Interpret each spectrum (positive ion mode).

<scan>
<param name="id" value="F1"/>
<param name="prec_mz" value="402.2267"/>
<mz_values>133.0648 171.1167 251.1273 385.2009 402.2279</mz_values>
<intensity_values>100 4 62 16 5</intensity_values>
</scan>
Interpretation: Tentative composition C23H32NO5+. (p = 0.67). Elutes at 55 s.

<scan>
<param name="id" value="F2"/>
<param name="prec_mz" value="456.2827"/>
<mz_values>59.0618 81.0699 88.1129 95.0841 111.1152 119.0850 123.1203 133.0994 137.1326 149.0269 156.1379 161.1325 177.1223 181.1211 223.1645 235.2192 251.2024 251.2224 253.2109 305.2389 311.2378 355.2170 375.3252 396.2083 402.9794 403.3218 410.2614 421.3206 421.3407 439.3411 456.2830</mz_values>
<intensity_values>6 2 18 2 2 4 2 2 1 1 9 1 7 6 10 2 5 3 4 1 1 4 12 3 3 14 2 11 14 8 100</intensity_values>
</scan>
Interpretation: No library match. Formula: undetermined. Fragments with one fitting formula: 161.1325 C12H17+, 137.1326 C10H17+, 119.0850 C9H11+, 88.1129 C5H14N+, 81.0699 C6H9+. Elutes at 61 s.

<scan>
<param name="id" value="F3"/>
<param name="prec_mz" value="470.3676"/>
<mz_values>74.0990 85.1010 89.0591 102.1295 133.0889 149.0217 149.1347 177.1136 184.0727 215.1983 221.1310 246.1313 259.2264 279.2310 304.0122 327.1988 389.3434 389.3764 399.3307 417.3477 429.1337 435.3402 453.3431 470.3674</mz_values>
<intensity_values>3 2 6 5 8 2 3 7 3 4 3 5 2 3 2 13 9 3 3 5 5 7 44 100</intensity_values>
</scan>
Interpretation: Tentative composition C23H52NO8+. This scan alone may not settle the call. (p = 0.75). Elutes at 56 s.
Structure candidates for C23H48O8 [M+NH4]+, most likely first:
  27% CCCCCCCCCOCCOCCOCCOCCOCCOCCOCCO
  73% none of these

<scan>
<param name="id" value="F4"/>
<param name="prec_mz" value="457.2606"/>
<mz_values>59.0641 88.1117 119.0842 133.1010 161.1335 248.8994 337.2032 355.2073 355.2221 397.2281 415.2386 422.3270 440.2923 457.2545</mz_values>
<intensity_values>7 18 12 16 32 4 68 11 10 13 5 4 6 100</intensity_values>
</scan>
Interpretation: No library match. Formula: undetermined. Fragments with one fitting formula: 161.1335 C12H17+, 133.1010 C10H13+, 88.1117 C5H14N+. Elutes at 63 s.

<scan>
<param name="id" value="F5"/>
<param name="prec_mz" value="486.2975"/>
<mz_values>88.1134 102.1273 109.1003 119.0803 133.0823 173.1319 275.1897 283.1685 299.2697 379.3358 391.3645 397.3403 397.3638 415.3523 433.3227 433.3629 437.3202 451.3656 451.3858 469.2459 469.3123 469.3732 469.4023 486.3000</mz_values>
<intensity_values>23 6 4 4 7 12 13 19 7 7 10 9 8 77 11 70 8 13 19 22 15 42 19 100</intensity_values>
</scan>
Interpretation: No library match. Formula: undetermined. Fragments with one fitting formula: 173.1319 C13H17+, 102.1273 C6H16N+. Elutes at 62 s.

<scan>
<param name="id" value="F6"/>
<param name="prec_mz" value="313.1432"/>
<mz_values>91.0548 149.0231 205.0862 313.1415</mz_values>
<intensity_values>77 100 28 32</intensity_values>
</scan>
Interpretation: Likely Benzyl butyl phthalate, CCCCOC(=O)c1ccccc1C(=O)OCc1ccccc1 or a close isomer (C19H20O4, [M+H]+). (p = 0.81). Elutes at 66 s.
Structure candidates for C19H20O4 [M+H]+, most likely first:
  45% Benzyl butyl phthalate, CCCCOC(=O)c1ccccc1C(=O)OCc1ccccc1
  55% none of these

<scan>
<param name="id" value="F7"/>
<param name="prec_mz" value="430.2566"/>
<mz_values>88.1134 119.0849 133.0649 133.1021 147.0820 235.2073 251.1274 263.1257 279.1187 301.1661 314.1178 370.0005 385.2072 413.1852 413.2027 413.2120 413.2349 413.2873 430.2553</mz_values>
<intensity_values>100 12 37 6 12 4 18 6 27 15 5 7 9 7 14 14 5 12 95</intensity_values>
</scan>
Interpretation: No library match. Formula: undetermined. Fragments with one fitting formula: 133.1021 C10H13+, 119.0849 C9H11+. Elutes at 61 s.

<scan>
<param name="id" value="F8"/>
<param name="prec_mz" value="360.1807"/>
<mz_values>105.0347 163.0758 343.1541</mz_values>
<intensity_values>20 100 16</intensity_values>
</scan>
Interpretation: Tentatively Di(propylene glycol) dibenzoate, CC(COCC(C)OC(=O)c1ccccc1)OC(=O)c1ccccc1 or a related isomer (C20H22O5, [M+NH4]+). (p = 0.58). Elutes at 58 s.
Structure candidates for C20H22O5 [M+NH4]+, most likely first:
  40% Di(propylene glycol) dibenzoate, CC(COCC(C)OC(=O)c1ccccc1)OC(=O)c1ccccc1
  8% 3-(3-benzoyloxypropoxy)propyl benzoate, O=C(OCCCOCCCOC(=O)c1ccccc1)c1ccccc1
  4% 2-(2-benzoyloxypropoxy)propyl benzoate, CC(COC(=O)c1ccccc1)OCC(C)OC(=O)c1ccccc1
  3% 2-(1-benzoyloxypropan-2-yloxy)propyl benzoate, CC(COC(=O)c1ccccc1)OC(C)COC(=O)c1ccccc1
  45% none of these

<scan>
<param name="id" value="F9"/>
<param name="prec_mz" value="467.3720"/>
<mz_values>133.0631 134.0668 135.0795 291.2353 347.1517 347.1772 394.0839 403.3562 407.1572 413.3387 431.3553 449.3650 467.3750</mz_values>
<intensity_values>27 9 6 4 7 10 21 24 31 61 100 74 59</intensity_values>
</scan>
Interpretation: Tentative composition C28H51O5+. This scan alone may not settle the call. Elutes at 63 s.

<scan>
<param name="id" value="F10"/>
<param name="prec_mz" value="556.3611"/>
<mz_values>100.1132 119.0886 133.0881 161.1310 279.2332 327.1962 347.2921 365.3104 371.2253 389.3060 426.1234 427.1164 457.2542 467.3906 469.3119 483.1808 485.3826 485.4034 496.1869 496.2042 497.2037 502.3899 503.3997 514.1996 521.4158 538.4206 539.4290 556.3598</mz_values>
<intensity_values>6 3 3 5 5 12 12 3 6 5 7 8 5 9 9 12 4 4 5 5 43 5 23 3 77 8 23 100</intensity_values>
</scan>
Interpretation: Tentative composition C33H50NO6+. This spectrum alone may not be enough to confirm it. Elutes at 64 s.

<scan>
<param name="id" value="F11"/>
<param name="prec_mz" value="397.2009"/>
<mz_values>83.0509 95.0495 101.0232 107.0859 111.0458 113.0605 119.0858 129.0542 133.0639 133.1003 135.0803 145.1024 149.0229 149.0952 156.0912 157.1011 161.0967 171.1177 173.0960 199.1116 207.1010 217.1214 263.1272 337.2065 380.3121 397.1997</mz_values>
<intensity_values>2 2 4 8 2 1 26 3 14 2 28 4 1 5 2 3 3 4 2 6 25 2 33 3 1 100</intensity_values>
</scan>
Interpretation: Tentative composition C24H29O5+. (p = 0.58). Elutes at 66 s.
Structure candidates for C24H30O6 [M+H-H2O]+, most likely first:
  10% Dimethyldibenzylidene sorbitol, Cc1ccc(C2OC3COC(c4ccc(C)c(C)c4)OC3C(C(O)CO)O2)cc1C
  3% Cc1cc(C)cc(C2OC3COC(c4cc(C)cc(C)c4)OC3C(C(O)CO)O2)c1
  87% none of these

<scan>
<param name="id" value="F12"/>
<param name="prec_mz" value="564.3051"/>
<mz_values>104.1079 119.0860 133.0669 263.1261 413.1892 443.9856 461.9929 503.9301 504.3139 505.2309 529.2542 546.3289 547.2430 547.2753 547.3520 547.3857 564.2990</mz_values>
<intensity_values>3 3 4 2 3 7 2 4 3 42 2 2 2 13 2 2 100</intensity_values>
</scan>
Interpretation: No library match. Formula: undetermined. Precursor loses C3H9N to 505.2309. Fragments with one fitting formula: 119.0860 C9H11+, 104.1079 C5H14NO+. Elutes at 64 s.

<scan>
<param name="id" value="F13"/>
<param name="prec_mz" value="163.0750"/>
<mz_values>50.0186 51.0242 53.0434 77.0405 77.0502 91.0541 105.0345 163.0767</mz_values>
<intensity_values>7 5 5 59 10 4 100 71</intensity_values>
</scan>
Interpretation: Tentative composition C10H11O2+. May be an in-source fragment. (p = 0.51). Elutes at 60 s.

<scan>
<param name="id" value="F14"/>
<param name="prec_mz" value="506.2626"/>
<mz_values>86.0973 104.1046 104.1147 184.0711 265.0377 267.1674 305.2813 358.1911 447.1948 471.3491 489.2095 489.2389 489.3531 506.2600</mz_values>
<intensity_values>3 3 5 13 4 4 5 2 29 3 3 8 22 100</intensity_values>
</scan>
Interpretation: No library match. Formula: undetermined. Precursor loses NH3 to 489.2389. Fragments with one fitting formula: 86.0973 C5H12N+. Elutes at 67 s.

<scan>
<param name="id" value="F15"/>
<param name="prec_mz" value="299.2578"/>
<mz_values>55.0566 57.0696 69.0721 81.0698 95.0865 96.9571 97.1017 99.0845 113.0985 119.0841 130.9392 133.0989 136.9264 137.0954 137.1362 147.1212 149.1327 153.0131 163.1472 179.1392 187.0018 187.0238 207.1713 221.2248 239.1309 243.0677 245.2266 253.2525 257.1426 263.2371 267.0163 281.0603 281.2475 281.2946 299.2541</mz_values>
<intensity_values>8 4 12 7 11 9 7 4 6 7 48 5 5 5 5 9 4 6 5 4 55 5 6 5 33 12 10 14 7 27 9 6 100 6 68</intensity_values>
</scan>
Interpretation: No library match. Formula: undetermined. Precursor loses H2O to 281.2475, 2 H2O to 263.2371, CH2O2 to 253.2525, 3 H2O to 245.2266. Fragments with one fitting formula: 97.1017 C7H13+, 95.0865 C7H11+, 81.0698 C6H9+. Elutes at 58 s.

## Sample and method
Run type: pooled QC
Method: reversed phase LC-QTOF
Dataset: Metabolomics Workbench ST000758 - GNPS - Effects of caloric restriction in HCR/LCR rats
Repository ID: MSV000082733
